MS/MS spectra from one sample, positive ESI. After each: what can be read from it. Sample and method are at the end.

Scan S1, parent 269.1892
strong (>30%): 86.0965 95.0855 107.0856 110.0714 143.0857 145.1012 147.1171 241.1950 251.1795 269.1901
Losses from the precursor: H2O to 251.1795, CO to 241.1950. Small ions: 147.1171 C11H15+, 145.1012 C11H13+, 143.0857 C11H11+, 107.0856 C8H11+, 95.0855 C7H11+. tR 160 s.

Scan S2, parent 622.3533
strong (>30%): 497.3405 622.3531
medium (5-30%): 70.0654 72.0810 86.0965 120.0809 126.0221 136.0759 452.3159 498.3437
Small ions: 120.0809 C8H10N+, 86.0965 C5H12N+, 72.0810 C4H10N+, 70.0654 C4H8N+. Possible markers: 120.0809 (phenylalanine immonium), 86.0965 (leucine or isoleucine immonium), 70.0654 (proline immonium). tR 160 s.

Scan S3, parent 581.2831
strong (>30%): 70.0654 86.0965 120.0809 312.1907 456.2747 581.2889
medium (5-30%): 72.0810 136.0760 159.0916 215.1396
Small ions: 159.0916 C10H11N2+, 120.0809 C8H10N+, 86.0965 C5H12N+, 72.0810 C4H10N+, 70.0654 C4H8N+. Possible markers: 159.0916 (tryptophan immonium), 120.0809 (phenylalanine immonium), 86.0965 (leucine or isoleucine immonium). Tentative formulas, best first: C32H41N2O8+ (score 0.09, explains 97%). tR 161 s.

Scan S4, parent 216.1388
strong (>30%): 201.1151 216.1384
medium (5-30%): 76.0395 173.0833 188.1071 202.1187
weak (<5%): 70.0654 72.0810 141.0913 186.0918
Ion C14H18NO+, likely [M+H]+ of C14H17NO; structure open. tR 162 s.
Fragment ions: 216.1384 = C14H18NO+ precursor; 201.1151 = C13H15NO+•; 188.1071 = C12H14NO+ (loss of C2H4); 72.0810 = C4H10N+ (loss of C10H8O)
Structure candidates for C14H17NO [M+H]+, most likely first: 0.06 6-methoxy-4a-methyl-1,2,3,4-tetrahydrocarbazole, COc1ccc2c(c1)C1(C)CCCCC1=N2; 0.05 7-methoxy-9-methyl-1,2,3,4-tetrahydrocarbazole, COc1ccc2c3c(n(C)c2c1)CCCC3; 0.05 8-methoxy-5-methyl-2,3,4,9-tetrahydro-1H-carbazole, COc1ccc(C)c2c3c([nH]c12)CCCC3; 0.04 COc1cc2c3c(c1)c(C)c(C)n3CCC2; 0.04 8-methoxy-9-methyl-1,2,3,4-tetrahydrocarbazole, COc1cccc2c3c(n(C)c12)CCCC3; 0.76 something else

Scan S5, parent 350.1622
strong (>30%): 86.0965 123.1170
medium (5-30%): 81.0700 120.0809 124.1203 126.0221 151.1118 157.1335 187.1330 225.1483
Tentative formulas, best first: C17H25N3O3P+ (score 0.60, explains 93%). The first would be C17H24N3O3P as [M+H]+. Assuming C17H25N3O3P+: assigned ions: 123.1170 C9H15+, 120.0809 C8H10N+, 86.0965 C5H12N+, 81.0700 C6H9+. tR 162 s.

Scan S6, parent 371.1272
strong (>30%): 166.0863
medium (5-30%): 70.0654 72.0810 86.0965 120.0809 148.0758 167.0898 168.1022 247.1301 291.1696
Small ions: 120.0809 C8H10N+, 86.0965 C5H12N+, 72.0810 C4H10N+, 70.0654 C4H8N+. Possible markers: 86.0965 (leucine or isoleucine immonium). Tentative formulas, best first: C16H23N2O6S+ (score 0.12, explains 95%). tR 163 s.

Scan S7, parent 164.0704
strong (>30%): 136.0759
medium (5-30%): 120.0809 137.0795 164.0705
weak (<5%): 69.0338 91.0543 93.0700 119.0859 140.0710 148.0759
[M+H-H2O]+ of C9H11NO3; a weak lead is Tyrosine, NC(Cc1ccc(O)cc1)C(=O)O or something close to it. tR 163 s.
Fragment ions: 164.0705 = C9H10NO2+ precursor; 136.0759 = C8H10NO+ (loss of CO); 120.0809 = C8H10N+ (loss of CO2)
Structure candidates for C9H11NO3 [M+H-H2O]+, most likely first: 0.07 Tyrosine, NC(Cc1ccc(O)cc1)C(=O)O; 0.03 3-Hydroxyphenylalanine, NC(Cc1cccc(O)c1)C(=O)O; 0.90 something else

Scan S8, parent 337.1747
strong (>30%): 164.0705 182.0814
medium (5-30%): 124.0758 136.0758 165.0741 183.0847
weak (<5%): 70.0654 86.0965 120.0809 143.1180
Ion C17H25N2O5+, likely [M+H]+ of C17H24N2O5; structure open. This scan alone may not settle the call. tR 163 s.
Fragment ions: 182.0814 = C9H12NO3+ (loss of C8H13NO2); 164.0705 = C9H10NO2+ (loss of C8H15NO3); 136.0758 = C8H10NO+; 124.0758 = C7H10NO+; 86.0965 = C5H12N+

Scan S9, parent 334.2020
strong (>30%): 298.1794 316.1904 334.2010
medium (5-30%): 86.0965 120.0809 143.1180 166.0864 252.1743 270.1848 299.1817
Ion formula probably C19H28NO4+. This scan alone may not settle the call. tR 163 s.
Fragment ions: 334.2010 = C19H28NO4+ precursor; 316.1904 = C19H26NO3+ (loss of H2O); 298.1794 = C19H24NO2+ (loss of 2 H2O); 270.1848 = C18H24NO+ (loss of CH2O2 + H2O); 252.1743 = C18H22N+ (loss of CH6O4); 166.0864 = C9H12NO2+ (loss of C10H16O2); 120.0809 = C8H10N+; 86.0965 = C5H12N+

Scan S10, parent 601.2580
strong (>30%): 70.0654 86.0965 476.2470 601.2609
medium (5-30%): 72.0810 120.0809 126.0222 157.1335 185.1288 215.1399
Small ions: 120.0809 C8H10N+, 86.0965 C5H12N+, 72.0810 C4H10N+, 70.0654 C4H8N+. Possible markers: 120.0809 (phenylalanine immonium), 86.0965 (leucine or isoleucine immonium), 70.0654 (proline immonium). Tentative formulas, best first: C31H41N2O8S+ (score 0.08, explains 96%). tR 164 s.

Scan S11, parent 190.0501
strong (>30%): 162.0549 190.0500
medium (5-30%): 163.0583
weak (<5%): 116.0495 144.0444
Likely Kynurenic acid, O=C(O)c1cc(=O)c2ccccc2[nH]1 (C10H7NO3, [M+H]+). Class: Quinolines and derivatives. tR 164 s.
Fragment ions: 190.0500 = C10H8NO3+ precursor; 162.0549 = C9H8NO2+ (loss of CO)
Structure candidates for C10H7NO3 [M+H]+, most likely first: 0.79 Kynurenic acid, O=C(O)c1cc(=O)c2ccccc2[nH]1; 0.05 8-hydroxy-2-quinolinecarboxylic acid, O=C(O)c1ccc2cccc(O)c2n1; 0.16 something else

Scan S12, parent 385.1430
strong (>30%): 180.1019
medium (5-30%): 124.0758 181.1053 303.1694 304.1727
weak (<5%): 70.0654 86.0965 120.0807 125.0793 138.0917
Tentative formulas, best first: C17H25N2O6S+ (score 0.17, explains 89%). tR 164 s.

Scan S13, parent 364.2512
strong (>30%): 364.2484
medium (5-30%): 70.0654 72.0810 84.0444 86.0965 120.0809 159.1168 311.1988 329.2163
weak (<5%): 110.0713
Ion formula probably C21H34NO4+. This ion alone may not settle the call. tR 165 s.
Fragment ions: 364.2484 = C21H34NO4+ precursor; 311.1988 = C21H27O2+ (loss of 2 H2O + NH3); 159.1168 = C12H15+

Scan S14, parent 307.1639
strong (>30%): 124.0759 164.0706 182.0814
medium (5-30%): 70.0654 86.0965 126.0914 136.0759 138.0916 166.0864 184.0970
Ion formula probably C16H23N2O4+. This scan alone may not settle the call. tR 166 s.
Fragment ions: 184.0970 = C9H14NO3+ (loss of C7H9NO); 182.0814 = C9H12NO3+ (loss of C7H11NO); 166.0864 = C9H12NO2+ (loss of C7H11NO2); 164.0706 = C9H10NO2+ (loss of C7H13NO2); 138.0916 = C8H12NO+ (loss of C8H11NO3); 136.0759 = C8H10NO+ (loss of C8H13NO3); 126.0914 = C7H12NO+ (loss of C9H11NO3); 124.0759 = C7H10NO+ (loss of C9H13NO3); 86.0965 = C5H12N+; 70.0654 = C4H8N+

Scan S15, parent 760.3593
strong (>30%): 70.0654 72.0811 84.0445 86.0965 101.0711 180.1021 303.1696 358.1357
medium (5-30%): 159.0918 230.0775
Small ions: 101.0711 C4H9N2O+, 86.0965 C5H12N+, 84.0445 C4H6NO+, 72.0811 C4H10N+, 70.0654 C4H8N+. Possible markers: 84.0445 (glutamate or glutamine fragment), 70.0654 (proline immonium). tR 166 s.

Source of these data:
Organism or sample type: Mus musculus
Instrument: Q-Exactive
Preparation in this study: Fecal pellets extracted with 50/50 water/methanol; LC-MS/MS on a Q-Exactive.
Medium: high-fat diet
Latitude and longitude as deposited: 32.84 N, 117.26 W
Genotype: LDLR knockout
Time: collection 5
Extract: 50/50 water/methanol
Cage: 7
Treatment: room air control
Setting: On counter
Material: feces
Dose: 6 weeks
Title: Mouse Fecal Metabolites
